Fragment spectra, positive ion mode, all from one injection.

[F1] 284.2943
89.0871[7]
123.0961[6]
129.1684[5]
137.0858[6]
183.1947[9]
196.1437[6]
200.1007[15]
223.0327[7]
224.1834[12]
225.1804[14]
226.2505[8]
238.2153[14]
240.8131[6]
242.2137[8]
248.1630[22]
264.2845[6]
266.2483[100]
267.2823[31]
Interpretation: Best ion formula, uncertain: C18H38NO+. Retention 619 s.

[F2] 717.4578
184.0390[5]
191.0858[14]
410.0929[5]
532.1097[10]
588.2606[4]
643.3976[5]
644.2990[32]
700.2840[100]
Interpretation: Best ion formula, uncertain: C42H61N4O6+. This scan alone may not settle the call. Much of the strong signal is not assigned to this ion. Retention 630 s.

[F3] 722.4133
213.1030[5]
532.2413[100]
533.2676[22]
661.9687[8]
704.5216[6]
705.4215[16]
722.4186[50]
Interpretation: Tentatively Antioxidant TH-1790, Cc1cc(C(C)(C)C)c(O)c(C)c1Cn1c(=O)n(Cc2c(C)cc(C(C)(C)C)c(O)c2C)c(=O)n(Cc2c(C)cc(C(C)(C)C)c(O)c2C)c1=O (C42H57N3O6, [M+Na]+). This scan alone may not settle the call. Retention 634 s.
Candidates for C42H57N3O6 [M+Na]+, with the chance of each: Antioxidant TH-1790, Cc1cc(C(C)(C)C)c(O)c(C)c1Cn1c(=O)n(Cc2c(C)cc(C(C)(C)C)c(O)c2C)c(=O)n(Cc2c(C)cc(C(C)(C)C)c(O)c2C)c1=O (53%); CCc1cc(Cn2c(=O)n(Cc3cc(CC)c(O)c(C(C)(C)C)c3)c(=O)n(Cc3cc(CC)c(O)c(C(C)(C)C)c3)c2=O)cc(C(C)(C)C)c1O (3%); CC(C)c1cc(Cn2c(=O)n(Cc3cc(C(C)C)c(O)c(C(C)C)c3)c(=O)n(Cc3cc(C(C)C)c(O)c(C(C)C)c3)c2=O)cc(C(C)C)c1O (3%); not listed (41%)
Peak formulas, by exact mass: 213.1030: C13H13N2O+; 532.2413: C28H35N3NaO6+; 533.2676: C34H38NaO4+; 722.4186: precursor

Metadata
Instrument: LTQ Velos ETD
Sample: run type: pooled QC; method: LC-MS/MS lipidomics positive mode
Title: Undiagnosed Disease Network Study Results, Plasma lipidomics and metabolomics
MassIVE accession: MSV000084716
